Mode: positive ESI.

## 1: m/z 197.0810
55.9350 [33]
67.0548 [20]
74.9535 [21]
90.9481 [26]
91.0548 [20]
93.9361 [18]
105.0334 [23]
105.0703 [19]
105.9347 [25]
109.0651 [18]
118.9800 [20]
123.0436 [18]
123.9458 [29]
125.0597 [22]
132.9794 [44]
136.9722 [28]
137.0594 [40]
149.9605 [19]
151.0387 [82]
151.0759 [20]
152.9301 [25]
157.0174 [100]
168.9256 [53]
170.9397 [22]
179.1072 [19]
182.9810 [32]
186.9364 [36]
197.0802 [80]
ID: Tentative composition C10H13O4+. The call may need more than this one scan. The spectrum may be mixed. RT = 4.4 min Energy setting: 40.

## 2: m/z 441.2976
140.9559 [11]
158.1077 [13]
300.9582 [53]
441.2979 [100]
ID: Tentative composition C26H42NaO4+. This ion alone may not settle the call. RT = 4.4 min Energy setting: 40.

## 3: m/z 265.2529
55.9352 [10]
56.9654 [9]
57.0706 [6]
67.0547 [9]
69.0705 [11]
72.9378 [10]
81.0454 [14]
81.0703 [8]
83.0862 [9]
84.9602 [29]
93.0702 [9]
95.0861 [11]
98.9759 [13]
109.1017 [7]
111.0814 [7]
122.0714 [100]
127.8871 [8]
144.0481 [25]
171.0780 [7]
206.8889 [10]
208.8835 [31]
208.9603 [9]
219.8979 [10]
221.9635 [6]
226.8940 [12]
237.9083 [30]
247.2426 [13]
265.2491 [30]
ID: Tentative composition C18H33O+. This ion alone may not settle the call. The spectrum may be mixed. RT = 4.4 min Energy setting: 40.

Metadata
Organism: Triticum aestivum
MS platform: Thermo Q Exactive HF-X Orbitrap
Sample metadata: material: grain; method: positive polarity, C18; strain: Zhoumai 22; extract: 80% methanol; sample source: wheat grains; cultivar: ZM22
Data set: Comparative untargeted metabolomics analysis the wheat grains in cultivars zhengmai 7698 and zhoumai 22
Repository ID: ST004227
